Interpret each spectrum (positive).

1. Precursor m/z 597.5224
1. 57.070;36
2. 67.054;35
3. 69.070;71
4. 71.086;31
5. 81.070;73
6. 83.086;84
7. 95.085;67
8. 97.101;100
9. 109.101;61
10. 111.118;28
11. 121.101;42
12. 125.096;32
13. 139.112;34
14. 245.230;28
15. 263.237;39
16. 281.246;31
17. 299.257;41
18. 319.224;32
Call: Tentative formulas, best first: C40H69O3+ 0.58; C35H69N2O5+ 0.19. If right, neutral C40H68O3, [M+H]+. Assuming C40H69O3+: main product ions: 299.257 C18H35O3+, 281.246 C18H33O2+, 263.237 C18H31O+, 139.112 C9H15O+, 125.096 C8H13O+, 121.101 C9H13+, 111.118 C8H15+, 109.101 C8H13+, 97.101 C7H13+, 95.085 C7H11+, 83.086 C6H11+, 81.070 C6H9+, 71.086 C5H11+, 69.070 C5H9+, 67.054 C5H7+, 57.070 C4H9+. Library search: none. RT 5.9 min.

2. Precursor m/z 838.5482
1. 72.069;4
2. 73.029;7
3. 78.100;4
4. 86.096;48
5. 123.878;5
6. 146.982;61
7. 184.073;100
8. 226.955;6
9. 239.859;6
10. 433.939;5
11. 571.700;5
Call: Small ions: 86.096 C5H12N+, 73.029 C3H5O2+. Formula: undetermined. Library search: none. RT 6.6 min.

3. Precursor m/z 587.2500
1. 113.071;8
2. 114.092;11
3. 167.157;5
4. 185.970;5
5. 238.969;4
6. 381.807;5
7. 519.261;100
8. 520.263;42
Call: Small ions: 114.092 C6H12NO+, 113.071 C5H9N2O+. Formula: undetermined. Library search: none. RT 6.4 min.

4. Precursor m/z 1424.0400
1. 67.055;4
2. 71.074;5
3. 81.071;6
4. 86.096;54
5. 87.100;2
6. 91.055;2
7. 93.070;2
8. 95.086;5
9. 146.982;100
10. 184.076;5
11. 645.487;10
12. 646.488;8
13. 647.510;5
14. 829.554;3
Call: Small ions: 86.096 C5H12N+, 81.071 C6H9+. Formula: undetermined. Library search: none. RT 5.8 min.

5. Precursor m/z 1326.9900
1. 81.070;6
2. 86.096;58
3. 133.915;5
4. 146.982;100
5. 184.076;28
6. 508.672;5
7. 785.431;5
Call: Small ions: 86.096 C5H12N+, 81.070 C6H9+. Formula: undetermined. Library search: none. RT 5.9 min.

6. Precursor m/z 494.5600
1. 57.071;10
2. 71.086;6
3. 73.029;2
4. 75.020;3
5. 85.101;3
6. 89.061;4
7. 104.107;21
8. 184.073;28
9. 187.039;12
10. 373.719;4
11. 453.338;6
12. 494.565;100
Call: Small ions: 104.107 C5H14NO+, 89.061 C4H9O2+, 85.101 C6H13+, 73.029 C3H5O2+, 71.086 C5H11+, 57.071 C4H9+. Possible markers: 104.107 (choline), 89.061 (polyethylene glycol unit). Formula: undetermined. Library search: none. RT 6.0 min.

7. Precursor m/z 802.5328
1. 57.070;6 "C4H9+"
2. 67.054;6 "C5H7+"
3. 71.073;4
4. 71.086;5 "C5H11+"
5. 81.070;8 "C6H9+"
6. 86.096;60 "C5H12N+"
7. 91.054;5 "C7H7+"
8. 93.070;4
9. 95.085;8 "C7H11+"
10. 105.070;4
11. 109.101;4
12. 119.086;4
13. 146.982;100 "C2H5NaO4P+"
14. 184.073;4
15. 313.273;6 "C19H37O3+"
16. 599.505;3
17. 621.485;38
18. 745.478;10 "C41H71NaO8P+ (C3H7N lost)"
Call: C44H78NNaO8P+; most likely C44H78NO8P as [M+Na]+. No structure assigned. A better scan would help confirm this. Confidence 0.75. RT 7.3 min.

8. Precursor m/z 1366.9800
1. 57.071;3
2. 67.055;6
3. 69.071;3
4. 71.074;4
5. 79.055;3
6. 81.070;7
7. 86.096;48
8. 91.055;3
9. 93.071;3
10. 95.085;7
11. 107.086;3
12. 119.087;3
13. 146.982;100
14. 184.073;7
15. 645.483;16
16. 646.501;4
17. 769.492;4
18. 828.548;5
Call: Small ions: 95.085 C7H11+, 86.096 C5H12N+, 81.070 C6H9+, 67.055 C5H7+. Formula: undetermined. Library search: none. RT 5.7 min.

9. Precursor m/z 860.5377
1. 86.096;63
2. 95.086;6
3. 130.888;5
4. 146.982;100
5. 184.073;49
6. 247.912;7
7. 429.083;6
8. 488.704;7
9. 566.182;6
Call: Small ions: 95.086 C7H11+, 86.096 C5H12N+. Formula: undetermined. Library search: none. RT 7.5 min.

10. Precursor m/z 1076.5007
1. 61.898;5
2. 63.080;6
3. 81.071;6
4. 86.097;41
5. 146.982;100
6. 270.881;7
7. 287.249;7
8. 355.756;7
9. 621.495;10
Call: Small ions: 86.097 C5H12N+, 81.071 C6H9+. Possible markers: 86.097 (leucine or isoleucine immonium). Formula: undetermined. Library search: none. RT 6.9 min.

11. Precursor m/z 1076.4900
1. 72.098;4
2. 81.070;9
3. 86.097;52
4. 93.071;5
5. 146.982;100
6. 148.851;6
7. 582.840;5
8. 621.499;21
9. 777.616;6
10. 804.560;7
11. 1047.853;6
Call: Small ions: 93.071 C7H9+, 86.097 C5H12N+, 81.070 C6H9+. Possible markers: 86.097 (leucine or isoleucine immonium). Formula: undetermined. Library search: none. RT 7.3 min.

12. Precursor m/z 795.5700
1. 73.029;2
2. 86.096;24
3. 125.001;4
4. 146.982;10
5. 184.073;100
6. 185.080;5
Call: Best ion formula, uncertain: C45H81NO8P+. RT 6.3 min.

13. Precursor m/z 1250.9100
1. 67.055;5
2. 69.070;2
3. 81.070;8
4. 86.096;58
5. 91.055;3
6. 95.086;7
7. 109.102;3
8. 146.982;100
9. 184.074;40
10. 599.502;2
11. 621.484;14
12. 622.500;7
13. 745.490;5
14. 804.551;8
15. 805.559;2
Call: Small ions: 95.086 C7H11+, 86.096 C5H12N+, 81.070 C6H9+. Formula: undetermined. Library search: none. RT 5.6 min.

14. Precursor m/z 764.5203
1. 57.070;15 "C4H9+"
2. 67.054;16 "C5H7+"
3. 69.070;7 "C5H9+"
4. 71.086;13 "C5H11+"
5. 79.054;10 "C6H7+"
6. 81.070;19 "C6H9+"
7. 86.096;26 "C5H12N+"
8. 91.054;15 "C7H7+"
9. 93.070;13 "C7H9+"
10. 95.085;19 "C7H11+"
11. 105.070;8 "C8H9+"
12. 109.101;8 "C8H13+"
13. 131.087;8
14. 146.982;24
15. 184.073;100 "C5H15NO4P+"
16. 185.077;9
17. 623.502;30 "C41H67O4+"
18. 624.505;15
Call: Best ion formula, uncertain: C43H75NO8P+. Confidence 0.76. RT 5.6 min.

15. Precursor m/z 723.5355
1. 67.054;18 "C5H7+"
2. 79.054;13 "C6H7+"
3. 81.070;19 "C6H9+"
4. 86.096;100 "C5H12N+"
5. 91.054;15 "C7H7+"
6. 93.070;17 "C7H9+"
7. 95.085;23 "C7H11+"
8. 105.070;13 "C8H9+"
9. 146.982;78 "C2H5NaO4P+"
10. 184.073;13
11. 361.273;39
12. 364.261;19
13. 540.475;54
14. 541.480;26
15. 542.490;43
16. 664.467;27 "C36H68NNaO6P+ (C3H9N lost)"
17. 665.473;14
18. 666.483;26 "C36H70NNaO6P+ (C3H7N lost)"
Call: Probably SM 34:2;O2, C39H77N2O6P, as [M+Na]+. Confidence 0.86. RT 7.7 min.

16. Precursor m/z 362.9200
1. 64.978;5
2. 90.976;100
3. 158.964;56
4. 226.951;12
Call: Likely inorganic or metal-containing ion. Confidence 0.80. RT 7.4 min.

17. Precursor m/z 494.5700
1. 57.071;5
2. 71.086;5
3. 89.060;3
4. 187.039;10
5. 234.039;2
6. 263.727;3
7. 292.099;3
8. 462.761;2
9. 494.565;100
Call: Small ions: 89.060 C4H9O2+, 71.086 C5H11+, 57.071 C4H9+. Possible markers: 89.060 (polyethylene glycol unit). Formula: undetermined. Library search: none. RT 6.9 min.

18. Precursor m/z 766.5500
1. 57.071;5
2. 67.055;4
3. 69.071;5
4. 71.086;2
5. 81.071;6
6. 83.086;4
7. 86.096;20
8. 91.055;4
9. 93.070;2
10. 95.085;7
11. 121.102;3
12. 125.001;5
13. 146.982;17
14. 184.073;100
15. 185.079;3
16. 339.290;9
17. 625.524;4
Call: Small ions: 95.085 C7H11+, 86.096 C5H12N+, 81.071 C6H9+. Formula: undetermined. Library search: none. RT 5.8 min.

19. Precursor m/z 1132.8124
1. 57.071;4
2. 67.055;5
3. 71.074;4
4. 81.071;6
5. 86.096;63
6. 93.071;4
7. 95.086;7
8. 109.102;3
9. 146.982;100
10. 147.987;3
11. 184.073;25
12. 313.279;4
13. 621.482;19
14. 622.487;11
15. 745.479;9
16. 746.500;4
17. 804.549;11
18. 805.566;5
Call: Small ions: 95.086 C7H11+, 86.096 C5H12N+, 81.071 C6H9+. Formula: undetermined. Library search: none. RT 5.5 min.

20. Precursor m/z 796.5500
1. 60.081;2
2. 86.096;24 "C5H12N+"
3. 125.001;3
4. 146.982;18
5. 184.073;100 "C5H15NO4P+"
6. 185.080;5
Call: C44H79NO9P+; most likely C44H78NO9P as [M+H]+. No structure assigned. Likely class: Glycerophospholipids. Confidence 0.79. RT 5.9 min.

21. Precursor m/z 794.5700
1. 60.081;3
2. 71.086;2
3. 73.029;2
4. 86.096;18 "C5H12N+"
5. 125.000;4 "C2H6O4P+"
6. 146.982;14
7. 184.050;3
8. 184.073;100 "C5H15NO4P+"
9. 185.077;5
Call: Best ion formula, uncertain: C45H81NO8P+. RT 6.1 min.

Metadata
Source: Homo sapiens
MS platform: Q Exactive
Preparation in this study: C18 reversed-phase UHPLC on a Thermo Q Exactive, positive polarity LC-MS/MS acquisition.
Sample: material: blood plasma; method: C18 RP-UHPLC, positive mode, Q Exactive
Study: ONR HumanStudy
